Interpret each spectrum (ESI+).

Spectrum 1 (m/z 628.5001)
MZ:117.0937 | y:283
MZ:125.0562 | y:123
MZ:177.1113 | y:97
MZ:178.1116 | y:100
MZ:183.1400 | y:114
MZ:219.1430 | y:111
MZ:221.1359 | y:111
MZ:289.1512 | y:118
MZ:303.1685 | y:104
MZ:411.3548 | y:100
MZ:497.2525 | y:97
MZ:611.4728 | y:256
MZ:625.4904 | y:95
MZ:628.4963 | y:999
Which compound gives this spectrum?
Ion formula probably C32H70NO10+. This scan alone may not settle the call. Elutes at 7.2 min.

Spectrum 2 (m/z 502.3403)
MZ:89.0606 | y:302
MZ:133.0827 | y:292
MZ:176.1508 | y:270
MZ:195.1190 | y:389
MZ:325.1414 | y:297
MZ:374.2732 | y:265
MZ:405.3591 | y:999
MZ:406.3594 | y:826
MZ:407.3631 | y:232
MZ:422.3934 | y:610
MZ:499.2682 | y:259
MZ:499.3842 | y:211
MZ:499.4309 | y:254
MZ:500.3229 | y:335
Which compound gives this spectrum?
Ion formula probably C23H52NO8S+. This scan alone may not settle the call. Elutes at 7.2 min.

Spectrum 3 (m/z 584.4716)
MZ:89.0625 | y:113
MZ:133.0849 | y:159 | id:C6H13O3+
MZ:175.0987 | y:68 | id:C11H13NO+•
MZ:177.1085 | y:159
MZ:221.1476 | y:69
MZ:225.1792 | y:66
MZ:253.0444 | y:72
MZ:267.1805 | y:77 | id:C12H27O6+
MZ:329.3046 | y:65
MZ:371.2253 | y:177 | id:C16H35O9+
MZ:567.4421 | y:422 | id:C30H63O9+ loss of NH3
MZ:568.4447 | y:188
MZ:569.4711 | y:101
MZ:584.4694 | y:999 | id:C30H66NO9+ precursor
Which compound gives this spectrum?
Ion formula probably C30H66NO9+. Confidence 0.75. Elutes at 7.2 min.

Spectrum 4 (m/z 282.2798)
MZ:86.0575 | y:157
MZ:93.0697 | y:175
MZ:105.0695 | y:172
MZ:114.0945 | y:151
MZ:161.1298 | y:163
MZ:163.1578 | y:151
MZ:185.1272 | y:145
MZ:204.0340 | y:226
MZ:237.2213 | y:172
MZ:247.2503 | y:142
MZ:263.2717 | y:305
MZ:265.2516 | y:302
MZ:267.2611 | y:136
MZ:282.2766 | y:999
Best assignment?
Ion formula C18H36NO+; adduct and structure open. This scan alone may not settle the call. Elutes at 7.2 min.

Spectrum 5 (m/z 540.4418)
MZ:113.1308 | y:75
MZ:119.0860 | y:74 | id:C9H11+
MZ:133.0859 | y:208
MZ:143.1055 | y:79 | id:C8H15O2+
MZ:153.0699 | y:82 | id:C12H9+
MZ:155.1816 | y:90
MZ:239.1561 | y:72
MZ:283.1766 | y:112 | id:C12H27O7+
MZ:487.3661 | y:78
MZ:523.4201 | y:968 | id:C28H59O8+ loss of NH3
MZ:524.4153 | y:128 | id:C27H58NO8+ loss of CH4
MZ:525.4330 | y:67
MZ:538.3226 | y:72
MZ:540.4483 | y:999 | id:C28H62NO8+ precursor
What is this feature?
Ion formula probably C28H62NO8+. This scan alone may not settle the call. Confidence 0.71. Elutes at 7.2 min.
Possible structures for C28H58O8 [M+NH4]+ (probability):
- CCCCCCCCCCCCCCOCCOCCOCCOCCOCCOCCOCCO, p=0.24
- other, p=0.76

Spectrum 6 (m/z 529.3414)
MZ:177.1147 | y:61
MZ:195.1257 | y:54
MZ:234.1067 | y:53
MZ:239.1535 | y:171
MZ:265.1456 | y:56 | id:C12H25O4S+
MZ:267.1603 | y:54
MZ:313.2290 | y:86
MZ:316.1802 | y:57
MZ:320.0451 | y:57
MZ:371.2607 | y:92
MZ:449.3829 | y:999 | id:C25H53O6+ loss of SO3
MZ:450.3829 | y:297
MZ:527.2360 | y:61
MZ:527.4048 | y:81
What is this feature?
Ion formula probably C25H53O9S+. Another ion of the same compound would help confirm this. Confidence 0.50. Elutes at 7.2 min.

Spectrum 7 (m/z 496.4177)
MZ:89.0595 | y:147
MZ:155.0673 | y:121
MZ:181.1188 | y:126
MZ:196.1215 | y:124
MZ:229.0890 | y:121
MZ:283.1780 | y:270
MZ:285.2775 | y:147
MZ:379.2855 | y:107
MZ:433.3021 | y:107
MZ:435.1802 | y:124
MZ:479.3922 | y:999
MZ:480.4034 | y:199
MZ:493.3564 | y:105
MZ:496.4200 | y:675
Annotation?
Ion formula probably C26H58NO7+. This spectrum alone may not be enough to confirm it. Elutes at 7.2 min.

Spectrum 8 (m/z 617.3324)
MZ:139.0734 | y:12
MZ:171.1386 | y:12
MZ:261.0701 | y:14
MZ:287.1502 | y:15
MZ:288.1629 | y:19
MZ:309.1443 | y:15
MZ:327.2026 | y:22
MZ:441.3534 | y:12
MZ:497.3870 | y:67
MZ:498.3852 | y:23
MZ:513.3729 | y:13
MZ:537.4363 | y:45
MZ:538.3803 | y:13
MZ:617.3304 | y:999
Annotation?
Low-mass fragments fit 171.1386 C10H19O2+. No formula scored well. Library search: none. Elutes at 7.3 min.

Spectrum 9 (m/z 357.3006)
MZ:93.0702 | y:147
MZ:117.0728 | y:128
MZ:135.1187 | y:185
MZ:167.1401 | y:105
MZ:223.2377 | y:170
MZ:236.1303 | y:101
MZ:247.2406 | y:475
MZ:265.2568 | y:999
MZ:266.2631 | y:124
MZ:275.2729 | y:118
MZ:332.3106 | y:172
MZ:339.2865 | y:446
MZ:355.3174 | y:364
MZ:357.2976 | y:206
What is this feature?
Ion formula C21H41O4+; adduct and structure open. Some main peaks are unassigned, so the spectrum may be mixed. Elutes at 7.3 min.

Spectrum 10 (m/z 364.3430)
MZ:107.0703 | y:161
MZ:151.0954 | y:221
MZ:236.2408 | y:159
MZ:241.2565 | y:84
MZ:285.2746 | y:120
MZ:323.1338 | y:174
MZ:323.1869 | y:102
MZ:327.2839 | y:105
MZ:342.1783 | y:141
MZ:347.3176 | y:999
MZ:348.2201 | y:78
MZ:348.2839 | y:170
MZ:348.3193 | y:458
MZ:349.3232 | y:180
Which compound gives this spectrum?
Ion formula C20H46NO4+; adduct and structure open. This scan alone may not settle the call. Elutes at 7.3 min.

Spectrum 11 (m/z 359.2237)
MZ:161.1315 | y:58 | id:C12H17+
MZ:162.0709 | y:60
MZ:219.0973 | y:106
MZ:258.1148 | y:48
MZ:261.1594 | y:45
MZ:263.2296 | y:47
MZ:265.1487 | y:38
MZ:265.2499 | y:58
MZ:286.1349 | y:56
MZ:334.3055 | y:49
MZ:339.2894 | y:82
MZ:341.2133 | y:999 | id:C22H29O3+ loss of H2O
MZ:342.2148 | y:462
MZ:359.2239 | y:73 | id:C22H31O4+ precursor
Identity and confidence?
Likely formula C22H30O4 ([M+H]+, ion C22H31O4+). Confidence 0.79. Elutes at 7.3 min.
Possible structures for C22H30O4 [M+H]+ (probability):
- Cannabidiolic acid, C=C(C)C1CCC(C)=CC1c1c(O)cc(CCCCC)c(C(=O)O)c1O, p=0.10
- other, p=0.90

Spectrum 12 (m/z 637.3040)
MZ:87.0429 | y:27 | id:C4H7O2+
MZ:175.0152 | y:57 | id:C6H8O4P+
MZ:227.0455 | y:40 | id:C10H12O4P+
MZ:239.0452 | y:34
MZ:337.0262 | y:282
MZ:338.0306 | y:29
MZ:393.0880 | y:205 | id:C15H23O8P2+
MZ:394.0867 | y:25
MZ:469.1155 | y:61 | id:C21H27O8P2+
MZ:525.1814 | y:189 | id:C25H35O8P2+
MZ:526.1813 | y:47
MZ:581.2424 | y:474 | id:C29H43O8P2+ loss of C4H8
MZ:582.2448 | y:159
MZ:637.3060 | y:999 | id:C33H51O8P2+ precursor
What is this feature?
Ion formula probably C33H51O8P2+. Confidence 0.58. Elutes at 7.4 min.

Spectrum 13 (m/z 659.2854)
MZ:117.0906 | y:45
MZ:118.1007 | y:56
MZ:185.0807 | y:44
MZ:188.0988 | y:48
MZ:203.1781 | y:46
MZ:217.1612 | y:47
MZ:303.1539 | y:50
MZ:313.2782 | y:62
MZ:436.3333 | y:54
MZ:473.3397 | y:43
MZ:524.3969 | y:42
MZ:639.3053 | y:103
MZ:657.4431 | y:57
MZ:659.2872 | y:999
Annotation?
No formula scored well. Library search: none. Elutes at 7.4 min.

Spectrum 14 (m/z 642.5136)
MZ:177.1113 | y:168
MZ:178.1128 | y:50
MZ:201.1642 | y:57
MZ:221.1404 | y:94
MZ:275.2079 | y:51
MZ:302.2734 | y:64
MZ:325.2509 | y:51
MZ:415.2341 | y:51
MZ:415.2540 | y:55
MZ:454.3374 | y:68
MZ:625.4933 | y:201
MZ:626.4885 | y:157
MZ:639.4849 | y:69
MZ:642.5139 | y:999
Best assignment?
Ion formula probably C33H72NO10+. This scan alone may not settle the call. Elutes at 7.5 min.

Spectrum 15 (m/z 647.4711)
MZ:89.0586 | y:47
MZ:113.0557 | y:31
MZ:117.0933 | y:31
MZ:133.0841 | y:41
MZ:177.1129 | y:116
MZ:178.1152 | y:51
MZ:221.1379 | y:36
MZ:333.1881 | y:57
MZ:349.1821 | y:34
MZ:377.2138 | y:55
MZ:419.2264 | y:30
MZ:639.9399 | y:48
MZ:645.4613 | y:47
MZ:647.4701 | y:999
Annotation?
Ion formula probably C33H68NaO10+. Another ion of the same compound would help confirm this. Elutes at 7.5 min.

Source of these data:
Source: Homo sapiens
Instrument: maXis
Preparation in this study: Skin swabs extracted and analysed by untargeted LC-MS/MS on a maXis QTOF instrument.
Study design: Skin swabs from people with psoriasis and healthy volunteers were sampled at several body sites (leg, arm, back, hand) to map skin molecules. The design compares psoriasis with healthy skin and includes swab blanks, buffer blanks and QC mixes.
Material: skin swab
Clinical group: healthy
Project: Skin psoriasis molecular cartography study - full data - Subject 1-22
